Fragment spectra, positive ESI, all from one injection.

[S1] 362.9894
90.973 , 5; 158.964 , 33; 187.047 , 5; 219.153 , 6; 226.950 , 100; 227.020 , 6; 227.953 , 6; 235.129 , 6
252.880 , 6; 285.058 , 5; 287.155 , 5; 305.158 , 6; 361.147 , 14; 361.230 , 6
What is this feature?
Likely inorganic or metal-containing ion. Estimated probability 0.80. tR 729 s.

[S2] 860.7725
90.978 , 8; 173.082 , 8 <C8H13O4+>; 226.951 , 21; 252.874 , 7; 320.895 , 7; 357.280 , 9 <C24H37O2+>; 388.861 , 8; 430.912 , 14
438.517 , 9; 439.506 , 7; 441.297 , 100 <C28H41O4+>; 442.302 , 20; 584.521 , 7 <C35H70NO5+>; 858.584 , 9
Identity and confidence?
Best ion formula, uncertain: C54H102NO6+. tR 660 s.

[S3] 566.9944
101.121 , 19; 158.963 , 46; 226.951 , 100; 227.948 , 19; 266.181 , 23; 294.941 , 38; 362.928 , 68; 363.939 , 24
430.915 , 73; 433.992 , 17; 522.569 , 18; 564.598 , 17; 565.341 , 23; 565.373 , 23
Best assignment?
Likely inorganic or metal-containing ion. A better scan would help confirm this. Estimated probability 0.78. tR 687 s.

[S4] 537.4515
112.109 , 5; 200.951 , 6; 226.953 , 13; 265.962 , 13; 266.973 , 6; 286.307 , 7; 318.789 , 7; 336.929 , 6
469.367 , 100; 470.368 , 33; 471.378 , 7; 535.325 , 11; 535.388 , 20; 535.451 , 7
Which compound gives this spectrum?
Best ion formula, uncertain: C33H61O5+. A better scan would help confirm this. Much of the strong signal is not assigned to this ion. tR 651 s.

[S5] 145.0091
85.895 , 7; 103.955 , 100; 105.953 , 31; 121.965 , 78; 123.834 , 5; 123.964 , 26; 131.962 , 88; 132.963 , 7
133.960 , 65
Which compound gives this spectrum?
Likely inorganic or metal-containing ion. Estimated probability 0.80. tR 655 s.

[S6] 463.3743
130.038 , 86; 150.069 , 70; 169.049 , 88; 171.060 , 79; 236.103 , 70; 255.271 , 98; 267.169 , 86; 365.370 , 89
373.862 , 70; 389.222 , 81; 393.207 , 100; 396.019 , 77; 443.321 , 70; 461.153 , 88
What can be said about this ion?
Best ion formula, uncertain: C29H51O4+. A better scan would help confirm this. Much of the strong signal is not assigned to this ion. tR 542 s.

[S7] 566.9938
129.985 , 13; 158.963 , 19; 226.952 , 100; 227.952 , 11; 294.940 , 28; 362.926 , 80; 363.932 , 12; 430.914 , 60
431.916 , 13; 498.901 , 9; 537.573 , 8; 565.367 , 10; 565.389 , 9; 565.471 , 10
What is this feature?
Likely inorganic or metal-containing ion. Estimated probability 0.80. tR 748 s.

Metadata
Species: Cyanobacteria
Instrument: maXis
Preparation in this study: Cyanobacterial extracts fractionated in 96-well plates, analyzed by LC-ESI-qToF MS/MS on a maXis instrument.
Sample: method: LC-ESI-qToF MS/MS, maXis
Data set: Cyanobacteria
